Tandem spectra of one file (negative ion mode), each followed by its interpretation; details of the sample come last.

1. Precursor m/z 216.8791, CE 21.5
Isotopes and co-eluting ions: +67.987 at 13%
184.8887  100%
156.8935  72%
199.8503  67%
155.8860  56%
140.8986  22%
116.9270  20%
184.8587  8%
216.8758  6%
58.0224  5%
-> Likely inorganic or metal-containing ion. Estimated probability 0.80. Retention 22.6 min.

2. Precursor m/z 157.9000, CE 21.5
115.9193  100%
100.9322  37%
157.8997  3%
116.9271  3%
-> Likely inorganic or metal-containing ion. Estimated probability 0.80. Retention 22.6 min.

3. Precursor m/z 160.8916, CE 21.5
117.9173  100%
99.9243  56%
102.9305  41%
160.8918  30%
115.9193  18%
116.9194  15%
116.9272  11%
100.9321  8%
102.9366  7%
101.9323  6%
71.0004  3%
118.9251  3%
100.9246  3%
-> Likely inorganic or metal-containing ion. Estimated probability 0.80. The spectrum may be mixed. Retention 22.6 min.

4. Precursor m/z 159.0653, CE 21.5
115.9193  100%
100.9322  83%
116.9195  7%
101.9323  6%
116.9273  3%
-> Likely inorganic or metal-containing ion. Estimated probability 0.80. The spectrum may be mixed. Retention 22.6 min.

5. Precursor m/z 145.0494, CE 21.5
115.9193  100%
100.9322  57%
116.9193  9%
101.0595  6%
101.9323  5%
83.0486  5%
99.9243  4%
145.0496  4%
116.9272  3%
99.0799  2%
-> Likely inorganic or metal-containing ion. Estimated probability 0.80. The spectrum may be mixed. Retention 22.6 min.

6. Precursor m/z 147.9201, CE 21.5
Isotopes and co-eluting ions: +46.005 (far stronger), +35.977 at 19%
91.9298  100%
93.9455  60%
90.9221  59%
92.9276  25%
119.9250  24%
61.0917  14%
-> Likely inorganic or metal-containing ion. Estimated probability 0.80. Retention 22.6 min.

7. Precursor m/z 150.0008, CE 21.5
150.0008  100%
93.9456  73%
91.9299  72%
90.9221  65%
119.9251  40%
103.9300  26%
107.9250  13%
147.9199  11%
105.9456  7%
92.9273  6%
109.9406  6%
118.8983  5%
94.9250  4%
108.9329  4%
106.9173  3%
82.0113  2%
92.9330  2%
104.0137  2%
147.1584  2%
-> Likely inorganic or metal-containing ion. Estimated probability 0.80. The spectrum may be mixed. Retention 22.6 min.

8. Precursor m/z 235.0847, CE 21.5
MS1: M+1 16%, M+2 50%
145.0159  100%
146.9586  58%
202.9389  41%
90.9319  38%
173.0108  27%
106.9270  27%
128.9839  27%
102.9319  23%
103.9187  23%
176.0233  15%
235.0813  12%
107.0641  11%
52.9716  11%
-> Likely inorganic or metal-containing ion. A better scan would help confirm this. Estimated probability 0.78. Retention 22.6 min.

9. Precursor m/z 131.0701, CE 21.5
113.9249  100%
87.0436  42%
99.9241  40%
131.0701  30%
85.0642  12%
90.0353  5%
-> No confident formula. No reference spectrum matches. The spectrum may be mixed. Retention 22.6 min.

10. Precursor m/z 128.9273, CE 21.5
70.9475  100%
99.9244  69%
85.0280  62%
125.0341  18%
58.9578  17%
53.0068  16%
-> Likely inorganic or metal-containing ion. A better scan would help confirm this. Estimated probability 0.78. The spectrum may be mixed. Retention 22.6 min.

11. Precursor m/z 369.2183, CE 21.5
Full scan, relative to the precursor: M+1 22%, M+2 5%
295.1818  100% C19H23N2O-
233.1658  70% C14H21N2O-
54.9340  8%
-> Tentative composition C22H29N2O3-. A better scan would help confirm this. Estimated probability 0.82. Retention 22.6 min.

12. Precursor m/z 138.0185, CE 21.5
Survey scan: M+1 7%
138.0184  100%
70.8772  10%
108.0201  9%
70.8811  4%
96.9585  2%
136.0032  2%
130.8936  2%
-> Likely inorganic or metal-containing ion. Estimated probability 0.80. Retention 22.6 min.

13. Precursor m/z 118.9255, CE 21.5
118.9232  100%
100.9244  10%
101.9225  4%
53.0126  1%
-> Likely inorganic or metal-containing ion. A better scan would help confirm this. Estimated probability 0.78. The spectrum may be mixed. Retention 22.6 min.

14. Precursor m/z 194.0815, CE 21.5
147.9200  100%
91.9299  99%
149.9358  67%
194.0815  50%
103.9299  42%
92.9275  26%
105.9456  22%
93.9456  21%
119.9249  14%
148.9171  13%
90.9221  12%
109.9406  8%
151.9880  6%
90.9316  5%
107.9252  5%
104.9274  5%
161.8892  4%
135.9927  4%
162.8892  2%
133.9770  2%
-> Likely inorganic or metal-containing ion. Estimated probability 0.80. The spectrum may be mixed. Retention 22.6 min.

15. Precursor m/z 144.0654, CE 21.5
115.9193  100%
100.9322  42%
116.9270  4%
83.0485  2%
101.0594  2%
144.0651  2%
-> Likely inorganic or metal-containing ion. Estimated probability 0.80. Retention 22.6 min.

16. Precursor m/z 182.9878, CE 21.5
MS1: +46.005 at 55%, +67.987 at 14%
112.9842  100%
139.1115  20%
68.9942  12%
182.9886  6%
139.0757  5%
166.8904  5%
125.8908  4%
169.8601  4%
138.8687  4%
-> Likely inorganic or metal-containing ion. A better scan would help confirm this. Estimated probability 0.78. Retention 22.6 min.

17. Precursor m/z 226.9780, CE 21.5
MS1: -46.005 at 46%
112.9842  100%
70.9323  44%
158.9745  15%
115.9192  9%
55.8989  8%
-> Likely inorganic or metal-containing ion. Estimated probability 0.65. Retention 22.6 min.

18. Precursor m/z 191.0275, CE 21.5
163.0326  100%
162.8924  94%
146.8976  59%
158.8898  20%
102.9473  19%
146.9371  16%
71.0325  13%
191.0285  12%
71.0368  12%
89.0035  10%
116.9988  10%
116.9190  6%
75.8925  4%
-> Likely inorganic or metal-containing ion. Estimated probability 0.80. The spectrum may be mixed. Retention 22.6 min.

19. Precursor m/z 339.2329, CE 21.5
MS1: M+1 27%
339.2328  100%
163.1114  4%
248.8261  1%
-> [M-H]- of C23H32O2, probably 2,2`-Methylenebis(6-tert-butyl-p-cresol), Cc1cc(Cc2cc(C)cc(C(C)(C)C)c2O)c(O)c(C(C)(C)C)c1. Retention 22.7 min.

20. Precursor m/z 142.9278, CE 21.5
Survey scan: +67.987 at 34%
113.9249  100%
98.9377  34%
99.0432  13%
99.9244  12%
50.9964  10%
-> Likely inorganic or metal-containing ion. Estimated probability 0.80. Retention 22.7 min.

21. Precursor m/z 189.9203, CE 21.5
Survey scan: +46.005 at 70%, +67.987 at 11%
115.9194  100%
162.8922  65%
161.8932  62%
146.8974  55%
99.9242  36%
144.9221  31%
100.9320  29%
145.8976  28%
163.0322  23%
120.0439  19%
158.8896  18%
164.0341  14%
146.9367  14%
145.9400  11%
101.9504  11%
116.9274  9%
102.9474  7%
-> Likely inorganic or metal-containing ion. Estimated probability 0.80. Retention 22.7 min.

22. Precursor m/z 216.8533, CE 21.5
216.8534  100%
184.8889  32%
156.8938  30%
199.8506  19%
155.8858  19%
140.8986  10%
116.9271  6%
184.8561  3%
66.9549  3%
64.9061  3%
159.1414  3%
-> Likely inorganic or metal-containing ion. Estimated probability 0.80. Retention 22.7 min.

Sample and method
Organism: Solanum lycopersicum
Instrument: Thermo Q Exactive Plus Orbitrap
Material: roots
Method: C30 reversed phase, negative mode
Strain: Moneymaker
Extract: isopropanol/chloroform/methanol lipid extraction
Treatment: control (no waterlogging)
Run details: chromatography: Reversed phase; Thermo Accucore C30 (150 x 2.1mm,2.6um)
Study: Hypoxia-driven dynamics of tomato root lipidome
